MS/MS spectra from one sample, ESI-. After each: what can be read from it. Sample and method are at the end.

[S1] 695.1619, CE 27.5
strong (>30%): 271.0247 316.0223 [C15H8O8-•] 695.1614 [C34H31O16- (precursor)]
medium (5-30%): 178.9980 214.0267 242.0216 243.0291 [C13H7O5-] 259.0246 [C13H7O6-] 270.0169 287.0198 317.0261
weak (<5%): 272.0283 288.0248 315.0145
-> Ion formula probably C34H31O16-.

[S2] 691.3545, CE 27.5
strong (>30%): 209.1176 [C12H17O3-]
medium (5-30%): 201.1125 [C10H17O4-] 210.1211 227.1283 [C12H19O4-] 253.0926 [C9H17O8-]
weak (<5%): 83.0489 163.1119
-> Ion formula probably C33H55O15-.

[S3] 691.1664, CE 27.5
strong (>30%): 271.0247 299.0194 314.0429 [C16H10O7-•] 691.1661 [C35H31O15- (precursor)]
medium (5-30%): 117.0334 145.0285 151.0026 199.0393 [C12H7O3-] 227.0347 [C13H7O4-] 242.0218 243.0294 [C13H7O5-] 255.0294 270.0170 285.0403 [C15H9O6-] 300.0255 313.0353 [C16H9O7-] 315.0487
weak (<5%): 59.0125 119.0489 215.0343 [C12H7O4-] 257.0453 [C14H9O5-] 272.0281 286.0476 545.1304 [C26H25O13-] 631.1454
-> Ion C35H31O15-, likely [M-H]- of C35H32O15; structure open. Likely class: Flavonoids.

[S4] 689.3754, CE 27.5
strong (>30%): 183.1383 [C11H19O2-] 211.1334 [C12H19O3-] 657.3491 [C33H53O13-]
medium (5-30%): 59.0126 101.0232 165.1277 [C11H17O-] 212.1370 253.0926 [C9H17O8-] 658.3525 689.3745 [C34H57O14- (precursor)]
weak (<5%): 71.0126 89.0231 184.1417 209.1172 227.1285 [C12H19O4-] 235.0819 463.2175
-> Ion C34H57O14-, likely [M-H]- of C34H58O14; structure open.

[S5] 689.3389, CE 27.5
strong (>30%): 71.0125 171.1017 209.1177 [C12H17O3-] 225.1128 [C12H17O4-]
medium (5-30%): 59.0124 83.0489 99.0077 101.0234 109.0649 163.1118 181.1225 183.1382 201.1125 [C10H17O4-] 207.1021 [C12H15O3-] 210.1212 211.1337 [C12H19O3-] 227.1282 [C12H19O4-] 253.0924 [C9H17O8-] 461.2044 [C21H33O11-] 671.3270 [C33H51O14-] 689.3388 [C33H53O15- (precursor)]
weak (<5%): 73.0280 113.0232 125.0963 [C8H13O-] 165.1279 [C11H17O-] 197.1178 [C11H17O3-] 199.1329 235.0814
-> Ion formula probably C33H53O15-.

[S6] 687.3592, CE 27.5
strong (>30%): 197.1176 [C11H17O3-] 211.1334 [C12H19O3-]
medium (5-30%): 59.0125 183.1382 [C11H19O2-] 209.1176 [C12H17O3-] 212.1369 253.0923 [C9H17O8-] 433.2067 447.2234 [C21H35O10-]
weak (<5%): 71.0126 113.0234 169.1226 [C10H17O2-] 198.1212
-> Ion C34H55O14-, likely [M-H]- of C34H56O14; structure open.

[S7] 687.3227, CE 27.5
strong (>30%): 197.1176 [C11H17O3-] 209.1177 [C12H17O3-] 687.3230 [C33H51O15- (precursor)]
medium (5-30%): 59.0124 71.0125 179.1069 [C11H15O2-] 227.1287 [C12H19O4-]
weak (<5%): 69.0331 83.0488 89.0231 101.0231 113.0231 125.0233 125.0960 151.1118 161.0965 [C11H13O-] 163.1120 [C11H15O-] 165.1271 171.1016 198.1205 207.1024 [C12H15O3-] 210.1214 223.0970 225.1126 [C12H17O4-] 241.1080 [C12H17O5-] 253.0914 477.1990 [C21H33O12-] 669.3126 [C33H49O14-]
-> Ion C33H51O15-, likely [M-H]- of C33H52O15; structure open.

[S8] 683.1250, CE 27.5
strong (>30%): 88.9868 271.0247 300.0274 [C15H8O7-•] 301.0349 [C15H9O7-] 593.1298 [C30H25O13-]
medium (5-30%): 60.9918 151.0027 178.9973 243.0300 [C13H7O5-] 255.0294 447.0928 [C21H19O11-] 594.1334
weak (<5%): 107.0126
-> Ion C32H27O17-, likely [M-H]- of C32H28O17; structure open. Likely class: Flavonoids.

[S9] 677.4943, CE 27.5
strong (>30%): 677.4965 [C36H65N6O6- (precursor)]
medium (5-30%): 81.0333 [C3H3N3-•] 83.0489 125.0233 [C4H3N3O2-•] 161.0234 225.1602 [C12H21N2O2-] 451.3291 [C24H43N4O4-]
weak (<5%): 57.0332 105.0334 125.0707 126.0266 207.1497 [C12H19N2O-] 224.1763 [C12H22N3O-] 226.1632 242.1876 [C12H24N3O2-] 269.0448 [C15H9O5-] 287.0552 309.2177 [C17H29N2O3-] 333.2301 [C18H29N4O2-] 341.2920 [C18H37N4O2-] 367.2714 [C19H35N4O3-] 433.3177 [C24H41N4O3-] 450.3448 [C24H44N5O3-] 452.3304 550.4329 [C30H56N5O4-] 593.4409 [C31H57N6O5-] 659.4872 [C36H63N6O5-] 660.4910
-> Ion formula probably C36H65N6O6-.

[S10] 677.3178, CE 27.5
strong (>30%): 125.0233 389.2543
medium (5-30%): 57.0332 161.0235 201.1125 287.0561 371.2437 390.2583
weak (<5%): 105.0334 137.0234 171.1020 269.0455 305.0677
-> Formula: undetermined. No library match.

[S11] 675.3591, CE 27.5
strong (>30%): 183.1383 [C11H19O2-] 185.1175 [C10H17O3-] 211.1336 [C12H19O3-] 657.3487 [C33H53O13-]
medium (5-30%): 59.0125 71.0125 101.0232 165.1277 [C11H17O-] 184.1420 197.1176 [C11H17O3-] 209.1178 [C12H17O3-] 210.1210 227.1285 [C12H19O4-] 253.0929 [C9H17O8-] 631.3337 [C31H51O13-] 658.3513 675.3585 [C33H55O14- (precursor)]
weak (<5%): 89.0232 113.0231 186.1211 212.1367 632.3410
-> Ion formula probably C33H55O14-.

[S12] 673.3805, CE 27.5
strong (>30%): 211.1334 [C12H19O3-]
medium (5-30%): 71.0125 183.1382 [C11H19O2-] 209.1178 [C12H17O3-] 212.1367 227.1284 [C12H19O4-] 253.0925 [C9H17O8-] 447.2238 [C21H35O10-]
weak (<5%): 59.0125 199.1333 [C11H19O3-] 207.1022 [C12H15O3-] 225.1134 [C12H17O4-]
-> Ion formula probably C34H57O13-.

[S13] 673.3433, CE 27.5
strong (>30%): 209.1176 [C12H17O3-]
medium (5-30%): 210.1210 227.1283 [C12H19O4-] 253.0926 [C9H17O8-]
weak (<5%): 83.0489 163.1121
-> Probably MGDG 24:4;O4, C33H54O14, as [M-H]-.

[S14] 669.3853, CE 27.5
strong (>30%): 150.0677 507.3322 [C29H47O7-] 669.3862 [C35H57O12- (precursor)]
medium (5-30%): 61.9870 163.0757 [C10H11O2-] 164.0835 [C10H12O2-•] 179.1072 [C11H15O2-] 327.2180 [C18H31O5-] 489.3216 [C29H45O6-] 506.3249 [C29H46O7-•]
weak (<5%): 125.0235 149.0598 169.0132 171.1010 209.1180 [C12H17O3-] 211.1335 271.0252 272.0283 273.0294 287.0182 300.0282 301.0307 302.0321 316.0223 328.2211 492.3096 508.3332 637.1453
-> The ion is C35H57O12-.

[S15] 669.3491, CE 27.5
strong (>30%): 183.1383 [C11H19O2-] 223.1335 [C13H19O3-] 669.3488 [C34H53O13- (precursor)]
medium (5-30%): 59.0125 71.0125 165.1277 [C11H17O-] 184.1415 195.1382 205.1231 [C13H17O2-] 209.1173 227.1287 [C12H19O4-] 253.0925 [C9H17O8-] 463.2185 [C21H35O11-]
weak (<5%): 101.0233 113.0233 211.1333 [C12H19O3-] 235.0812
-> Tentatively the lipid MGDG 25:5;O3 (C34H54O13, [M-H]-).

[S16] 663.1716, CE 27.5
strong (>30%): 227.0343 [C13H7O4-] 255.0295 284.0324 [C15H8O6-•] 663.1712 [C34H31O14- (precursor)]
medium (5-30%): 256.0347 283.0250 285.0367
weak (<5%): 61.9870 228.0381
-> Ion C34H31O14-, likely [M-H]- of C34H32O14; structure open.

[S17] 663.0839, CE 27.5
strong (>30%): 125.0234 139.0027 151.0026 166.9979 169.0134 [C7H5O5-] 178.9980 194.9927 287.0196 315.0143 317.0302 [C15H9O8-] 331.0092 333.0256 [C15H9O9-] 349.0200 [C15H9O10-]
medium (5-30%): 107.0128 111.0079 [C5H3O3-] 123.0078 137.0233 153.0187 [C7H5O4-] 154.9976 193.0135 [C9H5O5-] 197.0083 [C8H5O6-] 231.0281 259.0246 [C13H7O6-] 303.0160 312.9992 316.0210 332.0148 495.0764
-> Ion formula probably C28H23O19-.

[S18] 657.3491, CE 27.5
strong (>30%): 209.1177 [C12H17O3-] 211.1333 [C12H19O3-]
medium (5-30%): 183.1383 [C11H19O2-] 210.1213 212.1367 227.1284 [C12H19O4-] 253.0926 [C9H17O8-]
weak (<5%): 83.0489 101.0231 163.1120 235.0821 447.2233 [C21H35O10-]
-> Ion C33H53O13-, likely [M-H]- of C33H54O13; structure open.

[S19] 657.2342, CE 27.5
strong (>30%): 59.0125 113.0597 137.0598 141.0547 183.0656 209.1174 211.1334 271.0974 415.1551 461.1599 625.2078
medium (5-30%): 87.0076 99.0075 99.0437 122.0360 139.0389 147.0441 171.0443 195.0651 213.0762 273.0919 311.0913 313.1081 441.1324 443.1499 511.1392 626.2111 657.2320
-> Losses from the precursor: CH4O to 625.2078. Small ions: 122.0360 C5H4N3O-. Formula: undetermined. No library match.

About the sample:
Species named by the depositors: Morella rubra
MS platform: Q Exactive
Dataset: Reference metabolome of Morella rubra, several tissues, redundant spectra removed
